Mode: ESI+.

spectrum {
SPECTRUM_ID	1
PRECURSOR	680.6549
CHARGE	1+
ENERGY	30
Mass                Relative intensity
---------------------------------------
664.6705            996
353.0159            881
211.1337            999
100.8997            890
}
Ion formula C43H86NO4+; adduct and structure open. This scan alone may not settle the call. Some main peaks are unassigned, so the spectrum may be mixed. Elutes at 19.0 min.

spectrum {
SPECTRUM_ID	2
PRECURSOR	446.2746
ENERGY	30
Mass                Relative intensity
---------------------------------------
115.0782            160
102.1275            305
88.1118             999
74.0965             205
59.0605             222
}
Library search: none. No confident formula. By mass alone: 102.1275 C6H16N+, 88.1118 C5H14N+, 74.0965 C4H12N+, 59.0605 C2H7N2+. The spectrum may be mixed. Elutes at 19.0 min.

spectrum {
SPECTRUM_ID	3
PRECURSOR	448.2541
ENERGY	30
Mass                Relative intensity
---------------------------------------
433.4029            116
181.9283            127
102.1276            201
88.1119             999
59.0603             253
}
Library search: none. No confident formula. By mass alone: 102.1276 C6H16N+, 88.1119 C5H14N+, 59.0603 C2H7N2+. The spectrum may be mixed. Elutes at 19.0 min.

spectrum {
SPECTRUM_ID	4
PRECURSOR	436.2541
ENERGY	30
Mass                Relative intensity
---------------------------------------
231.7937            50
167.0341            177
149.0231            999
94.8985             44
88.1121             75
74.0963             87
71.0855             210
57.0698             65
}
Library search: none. No confident formula. By mass alone: 88.1121 C5H14N+, 74.0963 C4H12N+, 71.0855 C5H11+, 57.0698 C4H9+. The spectrum may be mixed. Elutes at 19.0 min.

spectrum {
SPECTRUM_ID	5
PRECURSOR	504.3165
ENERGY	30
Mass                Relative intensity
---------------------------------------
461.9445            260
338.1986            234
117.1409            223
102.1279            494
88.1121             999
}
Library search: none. No confident formula. By mass alone: 102.1279 C6H16N+, 88.1121 C5H14N+. The spectrum may be mixed. Elutes at 19.0 min.

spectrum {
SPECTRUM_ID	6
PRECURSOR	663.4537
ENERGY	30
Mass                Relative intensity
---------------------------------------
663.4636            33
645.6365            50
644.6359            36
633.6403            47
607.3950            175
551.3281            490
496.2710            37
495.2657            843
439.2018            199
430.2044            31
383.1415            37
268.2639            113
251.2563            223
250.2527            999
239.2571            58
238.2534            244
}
Ion formula probably C42H64O4P+. The spectrum may be mixed. Elutes at 19.0 min.

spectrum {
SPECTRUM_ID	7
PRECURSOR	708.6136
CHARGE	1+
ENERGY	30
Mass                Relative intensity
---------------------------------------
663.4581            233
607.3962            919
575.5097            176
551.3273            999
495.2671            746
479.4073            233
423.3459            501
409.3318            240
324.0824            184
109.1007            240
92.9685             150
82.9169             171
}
Ion formula C43H82NO6+; adduct and structure open. This scan alone may not settle the call. Some main peaks are unassigned, so the spectrum may be mixed. Elutes at 19.0 min.

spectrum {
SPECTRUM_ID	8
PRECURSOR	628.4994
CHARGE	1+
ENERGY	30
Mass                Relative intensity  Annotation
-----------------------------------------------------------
445.8380            262
133.0863            999                 C6H13O3+
89.0598             920                 C4H9O2+
}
Ion C32H70NO10+, likely [M+NH4]+ of C32H66O10; structure open. Confidence 0.72. Elutes at 19.0 min.
Possible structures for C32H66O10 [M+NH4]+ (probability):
CCCCCCCCCCCCCCOCCOCCOCCOCCOCCOCCOCCOCCOCCO 29%
CCCCCCCCOCCOCCOCCOCCOCCOCCOCCOCCOCCOCCCCCC 7%
CCCCCCCOCCOCCOCCOCCOCCOCCOCCOCCOCCOCCCCCCC 6%
none of these 58%

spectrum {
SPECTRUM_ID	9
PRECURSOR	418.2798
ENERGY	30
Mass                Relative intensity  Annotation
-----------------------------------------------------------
243.1670            212
102.1281            350                 C6H16N+
88.1118             999                 C5H14N+
59.0606             432
}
Ion formula probably C21H40NO7+. This scan alone may not settle the call. Confidence 0.84. Elutes at 19.0 min.

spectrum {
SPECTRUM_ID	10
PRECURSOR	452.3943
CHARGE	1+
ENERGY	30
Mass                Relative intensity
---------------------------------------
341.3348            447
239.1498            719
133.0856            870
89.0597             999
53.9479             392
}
Ion formula probably C24H54NO6+. Confidence 0.69. The spectrum may be mixed. Elutes at 19.0 min.
Possible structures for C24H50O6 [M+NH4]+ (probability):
CCCCCCCCCCCCCCOCCOCCOCCOCCOCCO 26%
none of these 74%

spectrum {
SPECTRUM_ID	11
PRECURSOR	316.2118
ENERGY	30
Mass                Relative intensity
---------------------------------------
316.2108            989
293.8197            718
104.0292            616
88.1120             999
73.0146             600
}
Ion formula probably C16H30NO5+. This scan alone may not settle the call. The spectrum may be mixed. Elutes at 19.0 min.

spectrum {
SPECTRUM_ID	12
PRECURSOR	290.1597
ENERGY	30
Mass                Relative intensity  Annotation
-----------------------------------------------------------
187.9770            372
169.0865            999                 C9H13O3+
139.0201            230
50.0557             240
}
Ion formula probably C13H24NO6+. Confidence 0.54. Elutes at 19.0 min.

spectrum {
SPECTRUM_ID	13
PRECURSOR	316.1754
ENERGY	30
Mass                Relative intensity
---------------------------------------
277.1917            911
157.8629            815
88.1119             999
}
Ion formula probably C15H26NO6+. This ion alone may not settle the call. The spectrum may be mixed. Elutes at 19.0 min.

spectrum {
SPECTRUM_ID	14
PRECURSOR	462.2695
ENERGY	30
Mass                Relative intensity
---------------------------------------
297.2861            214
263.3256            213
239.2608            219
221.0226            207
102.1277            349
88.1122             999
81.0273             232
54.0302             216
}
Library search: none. Tentative formulas, best first: C22H40NO9+ (score 0.58, explains 57%). By mass alone: 102.1277 C6H16N+, 88.1122 C5H14N+. The spectrum may be mixed. Elutes at 19.0 min.

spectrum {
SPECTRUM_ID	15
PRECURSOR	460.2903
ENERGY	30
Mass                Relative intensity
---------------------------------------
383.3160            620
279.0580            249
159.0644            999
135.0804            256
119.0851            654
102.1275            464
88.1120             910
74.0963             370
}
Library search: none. No confident formula. By mass alone: 135.0804 C9H11O+, 119.0851 C9H11+, 102.1275 C6H16N+, 88.1120 C5H14N+, 74.0963 C4H12N+. The spectrum may be mixed. Elutes at 19.0 min.

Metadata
Source: Caenorhabditis elegans
MS platform: Thermo Orbitrap ID-X Tribrid
This injection: material: whole worms (day 1 adults); medium: NGM plates with OP50, 51 mM NaCl; genotype: osm-8(dr170) mutant; time: day 1 adult; method: positive mode lipidomics, C18; sample source: C.Elegans tissue
Project: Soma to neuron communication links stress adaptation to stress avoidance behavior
